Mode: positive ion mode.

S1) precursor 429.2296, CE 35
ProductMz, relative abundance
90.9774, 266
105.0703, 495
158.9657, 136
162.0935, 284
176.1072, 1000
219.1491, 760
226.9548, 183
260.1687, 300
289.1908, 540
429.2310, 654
Tentative formulas, best first: C24H34N2O3P+ (64% of fragment height).

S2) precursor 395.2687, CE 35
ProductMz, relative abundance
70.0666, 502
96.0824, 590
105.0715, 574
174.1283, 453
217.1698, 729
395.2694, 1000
Best ion formula, uncertain: C25H35N2O2+.

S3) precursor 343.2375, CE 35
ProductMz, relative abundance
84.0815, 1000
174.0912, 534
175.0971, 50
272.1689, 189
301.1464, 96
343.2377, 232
Best ion formula, uncertain: C21H31N2O2+.
Fragment ions: 343.2377 precursor; 174.0912 C11H12NO+ (C10H19NO lost); 84.0815 C5H10N+

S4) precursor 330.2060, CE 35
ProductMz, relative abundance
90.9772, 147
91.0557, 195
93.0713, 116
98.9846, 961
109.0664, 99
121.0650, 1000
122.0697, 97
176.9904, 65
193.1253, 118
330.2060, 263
Best ion formula, uncertain: C20H28NO3+.

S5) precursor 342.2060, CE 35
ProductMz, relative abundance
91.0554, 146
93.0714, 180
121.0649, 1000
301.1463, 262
Best ion formula, uncertain: C21H28NO3+.
Fragment ions: 121.0649 C8H9O+

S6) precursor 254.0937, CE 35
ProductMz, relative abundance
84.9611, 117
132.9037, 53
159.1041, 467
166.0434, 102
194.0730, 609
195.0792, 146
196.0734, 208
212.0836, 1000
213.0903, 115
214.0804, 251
Tentative formulas, best first: C13H17ClNO2+ (49% of fragment height). Precursor loses C2H2O to 212.0836, C2H4O2 to 194.0730.

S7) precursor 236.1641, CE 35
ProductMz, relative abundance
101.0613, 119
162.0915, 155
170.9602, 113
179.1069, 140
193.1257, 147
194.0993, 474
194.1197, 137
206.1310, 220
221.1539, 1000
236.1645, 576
Best ion formula, uncertain: C14H22NO2+.

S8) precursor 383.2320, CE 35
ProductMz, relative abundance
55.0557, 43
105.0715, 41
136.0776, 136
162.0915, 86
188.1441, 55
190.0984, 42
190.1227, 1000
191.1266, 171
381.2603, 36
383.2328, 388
Tentative formulas, best first: C23H31N2O3+ (38% of fragment height).

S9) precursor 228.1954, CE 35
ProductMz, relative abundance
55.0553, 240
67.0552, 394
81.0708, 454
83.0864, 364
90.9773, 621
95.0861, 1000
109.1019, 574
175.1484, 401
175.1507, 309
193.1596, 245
Best ion formula, uncertain: C13H26NO2+. This spectrum alone may not be enough to confirm it.
Fragment ions: 193.1596 C13H21O+ (H2O + NH3 lost); 175.1484 C13H19+ (2 H2O + NH3 lost); 109.1019 C8H13+ (C5H13NO2 lost); 95.0861 C7H11+ (C6H15NO2 lost); 83.0864 C6H11+ (C7H15NO2 lost); 81.0708 C6H9+ (C7H17NO2 lost); 67.0552 C5H7+ (C8H19NO2 lost)

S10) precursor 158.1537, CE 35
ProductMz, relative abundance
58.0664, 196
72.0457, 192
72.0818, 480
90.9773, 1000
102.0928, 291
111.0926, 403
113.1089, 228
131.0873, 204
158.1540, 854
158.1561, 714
Best ion formula, uncertain: C9H20NO+. This spectrum alone may not be enough to confirm it.

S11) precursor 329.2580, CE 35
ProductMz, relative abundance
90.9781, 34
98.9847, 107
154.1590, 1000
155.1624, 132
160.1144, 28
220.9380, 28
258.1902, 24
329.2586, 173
Tentative formulas, best first: C21H33N2O+ (37% of fragment height). Low-mass fragments fit 154.1590 C10H20N+.

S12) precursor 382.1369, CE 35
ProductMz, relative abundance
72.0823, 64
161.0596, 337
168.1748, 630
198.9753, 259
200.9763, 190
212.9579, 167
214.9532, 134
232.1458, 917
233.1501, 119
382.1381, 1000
Tentative formulas, best first: C13H25N3O8P+ (61% of fragment height). Top candidate: [M+H]+ of C13H24N3O8P. If C13H25N3O8P+: main product ions: 198.9753 C2H4N2O7P+, 168.1748 C11H22N+, 161.0596 C10H9O2+.
